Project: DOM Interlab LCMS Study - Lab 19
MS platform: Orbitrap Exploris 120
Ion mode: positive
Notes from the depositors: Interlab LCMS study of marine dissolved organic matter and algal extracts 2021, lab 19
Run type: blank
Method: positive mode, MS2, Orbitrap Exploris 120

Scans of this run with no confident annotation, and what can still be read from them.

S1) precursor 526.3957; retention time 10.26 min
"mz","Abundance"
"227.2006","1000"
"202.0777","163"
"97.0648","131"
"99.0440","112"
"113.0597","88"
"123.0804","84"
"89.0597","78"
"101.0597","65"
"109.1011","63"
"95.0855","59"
Low-mass fragments fit 113.0597 C6H9O2+, 109.1011 C8H13+, 101.0597 C5H9O2+, 99.0440 C5H7O2+, 97.0648 C6H9O+, 95.0855 C7H11+, 89.0597 C4H9O2+. Tentative formulas, best first: C26H56NO9+, score 0.19. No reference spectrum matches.

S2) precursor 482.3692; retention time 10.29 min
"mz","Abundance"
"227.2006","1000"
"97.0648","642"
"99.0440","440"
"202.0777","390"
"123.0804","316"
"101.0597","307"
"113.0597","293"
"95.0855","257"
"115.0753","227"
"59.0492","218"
Ion formula probably C24H52NO8+. The call may need more than this one scan. (p = 0.65).
Ranked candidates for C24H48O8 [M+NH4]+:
CCC(C)(C)C(=O)OCCCOCCCOCCCOCCCOCCCOCCCO, p=0.05
C=CCOCC(C)OCC(C)OCC(C)OCC(C)OCC(C)OCC(C)OCC(C)O (in silico), p=0.05
none of these, p=0.90
Peaks:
227.2006 C14H27O2+
115.0753 C6H11O2+
113.0597 C6H9O2+
101.0597 C5H9O2+
99.0440 C5H7O2+
97.0648 C6H9O+
95.0855 C7H11+
59.0492 C3H7O+

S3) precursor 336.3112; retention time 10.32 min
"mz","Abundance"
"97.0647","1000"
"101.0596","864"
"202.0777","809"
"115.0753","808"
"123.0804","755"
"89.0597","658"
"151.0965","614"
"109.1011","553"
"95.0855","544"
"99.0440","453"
Likely Triethylene Glycol Monododecyl Ether, CCCCCCCCCCCCOCCOCCOCCO or a close isomer (C18H38O4, [M+NH4]+). (p = 0.75).
Ranked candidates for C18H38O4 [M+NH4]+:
Triethylene Glycol Monododecyl Ether, CCCCCCCCCCCCOCCOCCOCCO, p=0.34
none of these, p=0.66
Peaks:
151.0965 C6H15O4+
115.0753 C6H11O2+
109.1011 C8H13+
101.0596 C5H9O2+
99.0440 C5H7O2+
97.0647 C6H9O+
95.0855 C7H11+

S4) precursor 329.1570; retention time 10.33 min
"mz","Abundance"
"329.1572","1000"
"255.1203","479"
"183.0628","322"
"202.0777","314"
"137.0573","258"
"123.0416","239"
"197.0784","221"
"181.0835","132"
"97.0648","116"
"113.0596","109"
Likely formula C14H26O7 ([M+Na]+, ion C14H26NaO7+). (p = 0.81).
Peaks:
329.1572 precursor
255.1203 C11H20NaO5+ (loss of C3H6O2)
197.0784 C8H14NaO4+
183.0628 C7H12NaO4+
181.0835 C8H14NaO3+
137.0573 C6H10NaO2+
123.0416 C5H8NaO2+
113.0596 C6H9O2+
97.0648 C6H9O+

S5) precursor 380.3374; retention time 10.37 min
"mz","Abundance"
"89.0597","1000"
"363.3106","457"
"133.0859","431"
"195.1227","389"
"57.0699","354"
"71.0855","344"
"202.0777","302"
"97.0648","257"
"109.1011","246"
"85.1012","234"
Tentatively 3,6,9,12-Tetraoxatetracosan-1-ol, CCCCCCCCCCCCOCCOCCOCCOCCO or a related isomer (C20H42O5, [M+NH4]+). (p = 0.60).
Ranked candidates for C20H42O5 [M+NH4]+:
3,6,9,12-Tetraoxatetracosan-1-ol, CCCCCCCCCCCCOCCOCCOCCOCCO, p=0.60
none of these, p=0.40
Peaks:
363.3106 C20H43O5+ (loss of NH3)
195.1227 C8H19O5+
109.1011 C8H13+
97.0648 C6H9O+
85.1012 C6H13+
71.0855 C5H11+
57.0699 C4H9+

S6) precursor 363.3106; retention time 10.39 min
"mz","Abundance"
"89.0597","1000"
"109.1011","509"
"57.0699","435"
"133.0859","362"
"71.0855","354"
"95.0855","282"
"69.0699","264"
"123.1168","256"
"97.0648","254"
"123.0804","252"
Tentatively 3,6,9,12-Tetraoxatetracosan-1-ol, CCCCCCCCCCCCOCCOCCOCCOCCO or a related isomer (C20H42O5, [M+H]+). Likely class: Organooxygen compounds. (p = 0.61).
Ranked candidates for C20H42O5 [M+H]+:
3,6,9,12-Tetraoxatetracosan-1-ol, CCCCCCCCCCCCOCCOCCOCCOCCO, p=0.61
2-[2-[2-[2-(3-methylundecoxy)ethoxy]ethoxy]ethoxy]ethanol, CCCCCCCCC(C)CCOCCOCCOCCOCCO, p=0.04
2-[2-[2-[2-(5-methylundecoxy)ethoxy]ethoxy]ethoxy]ethanol, CCCCCCC(C)CCCCOCCOCCOCCOCCO, p=0.03
none of these, p=0.32
Peaks:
109.1011 C8H13+
97.0648 C6H9O+
95.0855 C7H11+
71.0855 C5H11+
69.0699 C5H9+
57.0699 C4H9+

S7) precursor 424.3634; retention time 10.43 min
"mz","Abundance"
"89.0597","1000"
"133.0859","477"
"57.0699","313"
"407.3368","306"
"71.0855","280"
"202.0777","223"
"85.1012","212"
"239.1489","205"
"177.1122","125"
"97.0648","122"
Tentatively Laureth-5, CCCCCCCCCCCCOCCOCCOCCOCCOCCO or a related isomer (C22H46O6, [M+NH4]+). (p = 0.66).
Ranked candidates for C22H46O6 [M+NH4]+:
Laureth-5, CCCCCCCCCCCCOCCOCCOCCOCCOCCO, p=0.66
CCCCCC(C)CCCCCOCCOCCOCCOCCOCCO, p=0.07
CCCCCCCCC(C)CCOCCOCCOCCOCCOCCO, p=0.06
CCCCCCC(C)CCCCOCCOCCOCCOCCOCCO, p=0.03
none of these, p=0.18
Peaks:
407.3368 C22H47O6+ (loss of NH3)
239.1489 C10H23O6+
97.0648 C6H9O+
85.1012 C6H13+
71.0855 C5H11+
57.0699 C4H9+

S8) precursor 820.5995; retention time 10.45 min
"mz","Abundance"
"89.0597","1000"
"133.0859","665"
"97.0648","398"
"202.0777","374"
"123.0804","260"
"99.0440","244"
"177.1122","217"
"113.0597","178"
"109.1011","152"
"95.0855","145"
Ion formula probably C40H86NO15+. The call may need more than this one scan. (p = 0.71).
Ranked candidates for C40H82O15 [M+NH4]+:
CCCCCCCCCCCCOCCOCCOCCOCCOCCOCCOCCOCCOCCOCCOCCOCCOCCOCCO, p=0.30
none of these, p=0.70
Peaks:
177.1122 C8H17O4+
133.0859 C6H13O3+
113.0597 C6H9O2+
109.1011 C8H13+
99.0440 C5H7O2+
97.0648 C6H9O+
95.0855 C7H11+
89.0597 C4H9O2+

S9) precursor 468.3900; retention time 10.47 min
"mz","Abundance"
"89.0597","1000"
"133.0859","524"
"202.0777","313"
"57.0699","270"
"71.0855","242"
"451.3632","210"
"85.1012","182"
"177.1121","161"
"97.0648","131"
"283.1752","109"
Tentatively Hexaethylene glycol monododecyl ether, CCCCCCCCCCCCOCCOCCOCCOCCOCCOCCO or a related isomer (C24H50O7, [M+NH4]+). (p = 0.53).
Ranked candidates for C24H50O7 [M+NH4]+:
Hexaethylene glycol monododecyl ether, CCCCCCCCCCCCOCCOCCOCCOCCOCCOCCO, p=0.53
none of these, p=0.47
Peaks:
451.3632 C24H51O7+ (loss of NH3)
283.1752 C12H27O7+
97.0648 C6H9O+
85.1012 C6H13+
71.0855 C5H11+
57.0699 C4H9+

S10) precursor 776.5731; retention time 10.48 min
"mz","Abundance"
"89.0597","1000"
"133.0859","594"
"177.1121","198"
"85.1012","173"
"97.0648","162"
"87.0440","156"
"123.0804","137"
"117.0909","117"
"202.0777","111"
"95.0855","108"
Likely formula C38H78O14 ([M+NH4]+, ion C38H82NO14+). Likely class: Organooxygen compounds. (p = 0.85).
Ranked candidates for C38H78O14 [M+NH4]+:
CCCCCCCCCCCCOCCOCCOCCOCCOCCOCCOCCOCCOCCOCCOCCOCCOCCO, p=0.30
none of these, p=0.70
Peaks:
177.1121 C8H17O4+
133.0859 C6H13O3+
117.0909 C6H13O2+
97.0648 C6H9O+
95.0855 C7H11+
89.0597 C4H9O2+
87.0440 C4H7O2+
85.1012 C6H13+

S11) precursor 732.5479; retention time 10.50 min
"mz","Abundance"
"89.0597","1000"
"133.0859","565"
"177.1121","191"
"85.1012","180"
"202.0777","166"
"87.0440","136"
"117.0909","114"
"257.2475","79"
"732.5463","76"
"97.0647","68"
Tentatively CCCCCCCCCCCCOCCOCCOCCOCCOCCOCCOCCOCCOCCOCCOCCOCCO or a related isomer (C36H74O13, [M+NH4]+). (p = 0.52).
Ranked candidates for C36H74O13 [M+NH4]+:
CCCCCCCCCCCCOCCOCCOCCOCCOCCOCCOCCOCCOCCOCCOCCOCCO, p=0.52
none of these, p=0.48
Peaks:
732.5463 precursor
257.2475 C16H33O2+
177.1121 C8H17O4+
133.0859 C6H13O3+
117.0909 C6H13O2+
97.0647 C6H9O+
89.0597 C4H9O2+
87.0440 C4H7O2+
85.1012 C6H13+

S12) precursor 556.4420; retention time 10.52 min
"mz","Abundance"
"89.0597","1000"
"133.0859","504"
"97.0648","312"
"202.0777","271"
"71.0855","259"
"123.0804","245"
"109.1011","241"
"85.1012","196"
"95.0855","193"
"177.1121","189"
Likely formula C28H58O9 ([M+NH4]+, ion C28H62NO9+). (p = 0.90).
Ranked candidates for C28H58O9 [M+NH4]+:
Octaethylene glycol monododecyl ether, CCCCCCCCCCCCOCCOCCOCCOCCOCCOCCOCCOCCO, p=0.49
CCCCCCOCCOCCOCCOCCOCCOCCOCCOCCOCCCCCC, p=0.04
none of these, p=0.47
Peaks:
177.1121 C8H17O4+
133.0859 C6H13O3+
109.1011 C8H13+
97.0648 C6H9O+
95.0855 C7H11+
89.0597 C4H9O2+
85.1012 C6H13+
71.0855 C5H11+

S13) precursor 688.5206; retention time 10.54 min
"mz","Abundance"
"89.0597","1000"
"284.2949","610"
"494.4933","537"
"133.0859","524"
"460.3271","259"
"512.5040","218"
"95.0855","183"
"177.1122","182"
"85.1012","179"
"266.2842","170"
Ion formula probably C34H74NO12+. Likely class: Organooxygen compounds. (p = 0.84).
Peaks:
512.5040 C32H66NO3+
494.4933 C32H64NO2+
284.2949 C18H38NO+
266.2842 C18H36N+
177.1122 C8H17O4+
133.0859 C6H13O3+
95.0855 C7H11+
89.0597 C4H9O2+
85.1012 C6H13+

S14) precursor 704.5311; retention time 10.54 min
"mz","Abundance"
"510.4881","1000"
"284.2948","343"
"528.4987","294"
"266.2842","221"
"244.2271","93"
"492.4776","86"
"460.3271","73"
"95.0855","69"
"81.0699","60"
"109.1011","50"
Tentatively Alpha-Galactouronosylceramide II, CCCCCCCCCCCCCCCC(O)C(COC1OC(C(=O)O)C(O)C(O)C1O)NC(=O)C(O)CCCCCCCCCCCC or a related isomer (C38H73NO10, [M+H]+). (p = 0.53).
Ranked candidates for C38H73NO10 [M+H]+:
Alpha-Galactouronosylceramide II, CCCCCCCCCCCCCCCC(O)C(COC1OC(C(=O)O)C(O)C(O)C1O)NC(=O)C(O)CCCCCCCCCCCC, p=0.40
none of these, p=0.60
Peaks:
528.4987 C32H66NO4+
510.4881 C32H64NO3+
492.4776 C32H62NO2+
460.3271 C24H46NO7+
284.2948 C18H38NO+
266.2842 C18H36N+
244.2271 C14H30NO2+
109.1011 C8H13+
95.0855 C7H11+
81.0699 C6H9+

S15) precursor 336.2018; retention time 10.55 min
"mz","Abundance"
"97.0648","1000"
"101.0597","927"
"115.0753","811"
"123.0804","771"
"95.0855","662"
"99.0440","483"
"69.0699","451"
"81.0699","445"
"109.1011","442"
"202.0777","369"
Likely formula C15H26O7 ([M+NH4]+, ion C15H30NO7+). (p = 0.85).
Peaks:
115.0753 C6H11O2+
109.1011 C8H13+
101.0597 C5H9O2+
99.0440 C5H7O2+
97.0648 C6H9O+
95.0855 C7H11+
81.0699 C6H9+
69.0699 C5H9+

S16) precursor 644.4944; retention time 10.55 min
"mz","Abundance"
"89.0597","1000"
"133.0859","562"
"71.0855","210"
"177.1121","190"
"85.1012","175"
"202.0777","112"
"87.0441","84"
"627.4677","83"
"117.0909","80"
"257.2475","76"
Tentatively CCCCCCCCCCCCOCCOCCOCCOCCOCCOCCOCCOCCOCCOCCO or a related isomer (C32H66O11, [M+NH4]+). (p = 0.51).
Ranked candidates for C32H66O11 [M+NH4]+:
CCCCCCCCCCCCOCCOCCOCCOCCOCCOCCOCCOCCOCCOCCO, p=0.51
none of these, p=0.49
Peaks:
627.4677 C32H67O11+ (loss of NH3)
257.2475 C16H33O2+
177.1121 C8H17O4+
133.0859 C6H13O3+
117.0909 C6H13O2+
89.0597 C4H9O2+
87.0441 C4H7O2+
85.1012 C6H13+
71.0855 C5H11+

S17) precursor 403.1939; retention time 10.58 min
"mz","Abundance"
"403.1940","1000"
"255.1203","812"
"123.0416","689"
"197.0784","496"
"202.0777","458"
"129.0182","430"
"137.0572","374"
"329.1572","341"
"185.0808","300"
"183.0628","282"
Ion formula probably C17H32NaO9+. (p = 0.64).
Peaks:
403.1940 precursor
329.1572 C14H26NaO7+ (loss of C3H6O2)
255.1203 C11H20NaO5+
197.0784 C8H14NaO4+
185.0808 C9H13O4+
183.0628 C7H12NaO4+
137.0572 C6H10NaO2+
129.0182 C5H5O4+
123.0416 C5H8NaO2+

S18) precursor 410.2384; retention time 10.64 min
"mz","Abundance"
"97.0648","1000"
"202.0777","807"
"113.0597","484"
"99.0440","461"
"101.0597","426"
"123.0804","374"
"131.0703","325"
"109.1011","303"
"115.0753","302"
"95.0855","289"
Likely formula C18H32O9 ([M+NH4]+, ion C18H36NO9+). (p = 0.89).
Peaks:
131.0703 C6H11O3+
115.0753 C6H11O2+
113.0597 C6H9O2+
109.1011 C8H13+
101.0597 C5H9O2+
99.0440 C5H7O2+
97.0648 C6H9O+
95.0855 C7H11+

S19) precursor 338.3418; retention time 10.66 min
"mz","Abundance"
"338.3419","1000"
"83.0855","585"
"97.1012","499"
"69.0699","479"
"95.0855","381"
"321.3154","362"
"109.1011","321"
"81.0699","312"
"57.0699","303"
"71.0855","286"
Likely formula C22H43NO ([M+H]+, ion C22H44NO+). Likely class: Fatty Acyls. (p = 0.94).
Peaks:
338.3419 precursor
321.3154 C22H41O+ (loss of NH3)
109.1011 C8H13+
97.1012 C7H13+
95.0855 C7H11+
83.0855 C6H11+
81.0699 C6H9+
71.0855 C5H11+
69.0699 C5H9+
57.0699 C4H9+

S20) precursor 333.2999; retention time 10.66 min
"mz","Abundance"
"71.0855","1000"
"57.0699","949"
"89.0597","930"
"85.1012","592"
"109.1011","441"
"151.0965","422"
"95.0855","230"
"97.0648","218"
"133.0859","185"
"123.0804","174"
Tentatively 2-[2-(2-tridecoxyethoxy)ethoxy]ethanol, CCCCCCCCCCCCCOCCOCCOCCO or a related isomer (C19H40O4, [M+H]+). (p = 0.51).
Ranked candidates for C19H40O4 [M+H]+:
2-[2-(2-tridecoxyethoxy)ethoxy]ethanol, CCCCCCCCCCCCCOCCOCCOCCO, p=0.37
none of these, p=0.63
Peaks:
151.0965 C6H15O4+
109.1011 C8H13+
97.0648 C6H9O+
95.0855 C7H11+
85.1012 C6H13+
71.0855 C5H11+
57.0699 C4H9+

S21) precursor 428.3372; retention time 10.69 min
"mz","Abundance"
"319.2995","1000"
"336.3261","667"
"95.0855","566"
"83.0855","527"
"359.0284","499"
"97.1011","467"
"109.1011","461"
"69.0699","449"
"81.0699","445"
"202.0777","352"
Ion formula probably C24H46NO5+. (p = 0.61).
Peaks:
336.3261 C22H42NO+ (loss of C2H4O4)
319.2995 C22H39O+
109.1011 C8H13+
97.1011 C7H13+
95.0855 C7H11+
83.0855 C6H11+
81.0699 C6H9+
69.0699 C5H9+

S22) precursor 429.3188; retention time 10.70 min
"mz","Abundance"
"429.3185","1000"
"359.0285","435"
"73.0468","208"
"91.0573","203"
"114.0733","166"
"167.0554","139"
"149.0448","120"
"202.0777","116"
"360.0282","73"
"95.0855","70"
Composition C22H46NaO6+; not identified further. Another ion of the same compound would help confirm this.

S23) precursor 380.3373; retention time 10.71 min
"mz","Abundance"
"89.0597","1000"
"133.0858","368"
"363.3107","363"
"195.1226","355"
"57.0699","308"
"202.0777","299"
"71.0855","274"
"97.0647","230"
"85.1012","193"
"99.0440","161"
Likely 3,6,9,12-Tetraoxatetracosan-1-ol, CCCCCCCCCCCCOCCOCCOCCOCCO or a close isomer (C20H42O5, [M+NH4]+). (p = 0.71).
Ranked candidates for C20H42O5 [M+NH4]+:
3,6,9,12-Tetraoxatetracosan-1-ol, CCCCCCCCCCCCOCCOCCOCCOCCO, p=0.71
2-[2-[2-[2-(3-methylundecoxy)ethoxy]ethoxy]ethoxy]ethanol, CCCCCCCCC(C)CCOCCOCCOCCOCCO, p=0.03
none of these, p=0.26
Peaks:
363.3107 C20H43O5+ (loss of NH3)
195.1226 C8H19O5+
99.0440 C5H7O2+
97.0647 C6H9O+
85.1012 C6H13+
71.0855 C5H11+
57.0699 C4H9+

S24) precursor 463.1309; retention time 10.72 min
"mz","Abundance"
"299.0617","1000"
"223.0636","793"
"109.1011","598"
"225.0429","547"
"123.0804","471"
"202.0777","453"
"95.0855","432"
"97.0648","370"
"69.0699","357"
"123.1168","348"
Low-mass fragments fit 109.1011 C8H13+, 97.0648 C6H9O+, 95.0855 C7H11+, 69.0699 C5H9+. Formula: undetermined. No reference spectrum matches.

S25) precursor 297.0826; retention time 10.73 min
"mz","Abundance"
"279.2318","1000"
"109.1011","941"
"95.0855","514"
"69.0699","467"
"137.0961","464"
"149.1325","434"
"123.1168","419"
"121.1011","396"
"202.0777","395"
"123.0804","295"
Low-mass fragments fit 95.0855 C7H11+, 69.0699 C5H9+. Formula: undetermined. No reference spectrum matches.

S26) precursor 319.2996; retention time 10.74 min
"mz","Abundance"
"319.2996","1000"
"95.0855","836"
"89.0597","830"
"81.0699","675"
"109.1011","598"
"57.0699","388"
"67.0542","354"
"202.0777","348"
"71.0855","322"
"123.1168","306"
Ion formula probably C22H39O+. (p = 0.82).
Peaks:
319.2996 precursor
109.1011 C8H13+
95.0855 C7H11+
81.0699 C6H9+
71.0855 C5H11+
67.0542 C5H7+
57.0699 C4H9+

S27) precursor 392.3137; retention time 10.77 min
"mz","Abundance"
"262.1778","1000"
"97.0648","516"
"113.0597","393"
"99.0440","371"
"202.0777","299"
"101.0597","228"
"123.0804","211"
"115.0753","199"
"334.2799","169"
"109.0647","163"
Low-mass fragments fit 115.0753 C6H11O2+, 113.0597 C6H9O2+, 109.0647 C7H9O+, 101.0597 C5H9O2+, 99.0440 C5H7O2+, 97.0648 C6H9O+. Tentative formulas, best first: C22H43NNaO3+, score 0.10. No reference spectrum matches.

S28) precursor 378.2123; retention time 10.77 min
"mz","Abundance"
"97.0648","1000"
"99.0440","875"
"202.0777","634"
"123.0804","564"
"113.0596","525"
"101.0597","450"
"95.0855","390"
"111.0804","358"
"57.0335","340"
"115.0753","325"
Likely formula C17H28O8 ([M+NH4]+, ion C17H32NO8+). (p = 0.86).
Ranked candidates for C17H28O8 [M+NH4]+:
C(OCC(COCC1CO1)(COCC1CO1)COCC1CO1)C1CO1, p=0.13
none of these, p=0.87
Peaks:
115.0753 C6H11O2+
113.0596 C6H9O2+
111.0804 C7H11O+
101.0597 C5H9O2+
99.0440 C5H7O2+
97.0648 C6H9O+
95.0855 C7H11+
57.0335 C3H5O+

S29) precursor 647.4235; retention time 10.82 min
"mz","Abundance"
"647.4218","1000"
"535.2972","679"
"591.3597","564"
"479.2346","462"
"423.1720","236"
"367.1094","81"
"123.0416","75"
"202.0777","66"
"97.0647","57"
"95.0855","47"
Neutral losses: C4H8 to 591.3597. Low-mass fragments fit 97.0647 C6H9O+, 95.0855 C7H11+. Formula: undetermined. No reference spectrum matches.

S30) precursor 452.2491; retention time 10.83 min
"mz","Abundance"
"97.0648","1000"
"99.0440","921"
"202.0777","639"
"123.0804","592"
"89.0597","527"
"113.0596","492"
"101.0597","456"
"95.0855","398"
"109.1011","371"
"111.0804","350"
Low-mass fragments fit 113.0596 C6H9O2+, 111.0804 C7H11O+, 109.1011 C8H13+, 101.0597 C5H9O2+, 99.0440 C5H7O2+, 97.0648 C6H9O+, 95.0855 C7H11+, 89.0597 C4H9O2+. Formula: undetermined. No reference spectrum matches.

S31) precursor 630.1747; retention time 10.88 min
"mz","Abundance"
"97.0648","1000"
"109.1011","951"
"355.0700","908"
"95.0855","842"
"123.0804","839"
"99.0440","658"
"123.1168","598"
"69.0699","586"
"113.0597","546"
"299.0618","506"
Low-mass fragments fit 113.0597 C6H9O2+, 109.1011 C8H13+, 99.0440 C5H7O2+, 97.0648 C6H9O+, 95.0855 C7H11+, 69.0699 C5H9+. Formula: undetermined. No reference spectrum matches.

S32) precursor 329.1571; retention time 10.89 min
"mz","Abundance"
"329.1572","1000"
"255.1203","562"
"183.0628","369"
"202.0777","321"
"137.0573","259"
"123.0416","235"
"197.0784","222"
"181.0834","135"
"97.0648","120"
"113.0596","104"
Likely formula C14H26O7 ([M+Na]+, ion C14H26NaO7+). (p = 0.81).
Peaks:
329.1572 precursor
255.1203 C11H20NaO5+ (loss of C3H6O2)
197.0784 C8H14NaO4+
183.0628 C7H12NaO4+
181.0834 C8H14NaO3+
137.0573 C6H10NaO2+
123.0416 C5H8NaO2+
113.0596 C6H9O2+
97.0648 C6H9O+

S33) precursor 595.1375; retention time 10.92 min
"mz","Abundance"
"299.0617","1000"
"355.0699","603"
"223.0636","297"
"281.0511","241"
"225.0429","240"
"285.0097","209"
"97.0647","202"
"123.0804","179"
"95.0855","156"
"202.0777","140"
Low-mass fragments fit 97.0647 C6H9O+, 95.0855 C7H11+. Formula: undetermined. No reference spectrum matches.

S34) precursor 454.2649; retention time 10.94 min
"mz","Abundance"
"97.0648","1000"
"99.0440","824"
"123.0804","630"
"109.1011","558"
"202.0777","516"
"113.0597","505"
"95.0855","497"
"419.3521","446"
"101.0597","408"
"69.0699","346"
Likely formula C20H36O10 ([M+NH4]+, ion C20H40NO10+). (p = 0.83).
Peaks:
113.0597 C6H9O2+
109.1011 C8H13+
101.0597 C5H9O2+
99.0440 C5H7O2+
97.0648 C6H9O+
95.0855 C7H11+
69.0699 C5H9+
